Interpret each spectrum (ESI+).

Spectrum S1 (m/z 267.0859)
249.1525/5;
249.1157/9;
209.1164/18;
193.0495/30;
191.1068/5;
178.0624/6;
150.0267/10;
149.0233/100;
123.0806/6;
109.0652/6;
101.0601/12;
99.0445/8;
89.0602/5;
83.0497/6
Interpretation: Likely formula C13H14O6 ([M+H]+, ion C13H15O6+). Confidence 0.80. Eluted at 123 s.
Possible structures for C13H14O6 [M+H]+ (probability): O=C(OCCO)c1ccccc1C(=O)OCC1CO1: 0.35; something else: 0.65
Peak assignments: 193.0495 = C10H9O4+; 149.0233 = C8H5O3+; 123.0806 = C8H11O+; 109.0652 = C7H9O+; 101.0601 = C5H9O2+; 99.0445 = C5H7O2+; 89.0602 = C4H9O2+; 83.0497 = C5H7O+

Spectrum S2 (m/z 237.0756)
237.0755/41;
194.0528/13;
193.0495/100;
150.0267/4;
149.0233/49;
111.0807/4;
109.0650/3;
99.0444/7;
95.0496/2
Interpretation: Likely formula C12H12O5 ([M+H]+, ion C12H13O5+). Confidence 0.84. Eluted at 130 s.
Possible structures (probability): O=C1OCCOCCOC(=O)c2cccc1c2 as [M+H]+: 0.13; O=C1OCCOCCOC(=O)c2ccc1cc2 as [M+H]+: 0.12; O=C1OCCOCCOC(=O)c2ccccc21 as [M+H]+: 0.08; Bis(2-Hydroxyethyl) terephthalate, O=C(OCCO)c1ccc(C(=O)OCCO)cc1 as [M+H-H2O]+: 0.06; something else: 0.61
Peak assignments: 237.0755 = precursor; 193.0495 = C10H9O4+; 149.0233 = C8H5O3+; 99.0444 = C5H7O2+

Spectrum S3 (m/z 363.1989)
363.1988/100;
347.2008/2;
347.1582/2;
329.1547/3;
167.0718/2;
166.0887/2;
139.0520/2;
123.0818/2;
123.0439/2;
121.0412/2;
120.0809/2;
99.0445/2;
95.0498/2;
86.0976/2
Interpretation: Fragments with one fitting formula: 120.0809 C8H10N+, 99.0445 C5H7O2+, 95.0498 C6H7O+. Often a marker: 120.0809 (phenylalanine immonium); isomers are possible. No formula scored well. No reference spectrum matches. Eluted at 126 s.

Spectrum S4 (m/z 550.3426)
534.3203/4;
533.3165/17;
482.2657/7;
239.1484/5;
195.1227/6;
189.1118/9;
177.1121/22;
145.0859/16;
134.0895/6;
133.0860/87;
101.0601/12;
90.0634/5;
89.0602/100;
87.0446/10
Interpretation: Tentatively OCCOCCOCCOCC(COCCOCCO)(COCCOCCO)COCCOCCO or a related isomer (C23H48O13, [M+NH4]+). Confidence 0.51. Eluted at 134 s.
Peak assignments: 533.3165 = C23H49O13+; 239.1484 = C10H23O6+; 195.1227 = C8H19O5+; 189.1118 = C9H17O4+; 177.1121 = C8H17O4+; 145.0859 = C7H13O3+; 133.0860 = C6H13O3+; 101.0601 = C5H9O2+; 89.0602 = C4H9O2+; 87.0446 = C4H7O2+

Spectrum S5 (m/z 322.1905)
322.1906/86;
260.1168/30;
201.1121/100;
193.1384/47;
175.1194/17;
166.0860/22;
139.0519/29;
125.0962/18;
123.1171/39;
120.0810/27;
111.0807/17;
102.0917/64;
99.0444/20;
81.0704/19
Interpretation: Fragments with one fitting formula: 125.0962 C8H13O+, 123.1171 C9H15+, 120.0810 C8H10N+, 111.0807 C7H11O+, 102.0917 C5H12NO+, 99.0444 C5H7O2+, 81.0704 C6H9+. Often a marker: 120.0810 (phenylalanine immonium); isomers are possible. No formula scored well. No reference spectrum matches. Eluted at 124 s.

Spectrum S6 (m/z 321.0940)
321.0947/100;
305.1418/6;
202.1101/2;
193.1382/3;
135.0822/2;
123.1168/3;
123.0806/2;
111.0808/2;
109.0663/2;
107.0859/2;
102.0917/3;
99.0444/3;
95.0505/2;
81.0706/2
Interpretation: Fragments with one fitting formula: 123.1168 C9H15+, 123.0806 C8H11O+, 111.0808 C7H11O+, 107.0859 C8H11+, 102.0917 C5H12NO+, 99.0444 C5H7O2+, 81.0706 C6H9+. No formula scored well. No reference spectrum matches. Eluted at 147 s.

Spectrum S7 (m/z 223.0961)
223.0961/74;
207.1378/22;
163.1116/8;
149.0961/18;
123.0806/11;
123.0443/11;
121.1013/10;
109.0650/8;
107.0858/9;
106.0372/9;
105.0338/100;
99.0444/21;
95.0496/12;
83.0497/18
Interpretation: Likely formula C12H14O4 ([M+H]+, ion C12H15O4+). Class: Benzene and substituted derivatives. Confidence 0.85. Eluted at 142 s.
Peak assignments: 223.0961 = precursor; 149.0961 = C10H13O+; 123.0806 = C8H11O+; 123.0443 = C7H7O2+; 121.1013 = C9H13+; 109.0650 = C7H9O+; 107.0858 = C8H11+; 105.0338 = C7H5O+; 99.0444 = C5H7O2+; 95.0496 = C6H7O+; 83.0497 = C5H7O+

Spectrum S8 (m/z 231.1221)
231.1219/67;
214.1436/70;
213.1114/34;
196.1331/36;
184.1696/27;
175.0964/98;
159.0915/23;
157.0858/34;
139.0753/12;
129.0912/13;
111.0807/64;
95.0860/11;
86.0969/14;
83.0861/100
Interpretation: Precursor loses H2O to 213.1114. Fragments with one fitting formula: 159.0915 C10H11N2+, 129.0912 C7H13O2+, 111.0807 C7H11O+, 95.0860 C7H11+, 86.0969 C5H12N+, 83.0861 C6H11+. Often a marker: 159.0915 (tryptophan immonium); isomers are possible. No formula scored well. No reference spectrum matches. Eluted at 130 s.

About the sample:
Organism or sample type: Homo sapiens
Instrument: Q Exactive
Preparation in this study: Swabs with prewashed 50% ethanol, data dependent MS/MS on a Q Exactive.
Material: skin or object surface swab
Extract: 50% ethanol swab
Project: MS Group 4 Person 4.1 through 4.4
Repository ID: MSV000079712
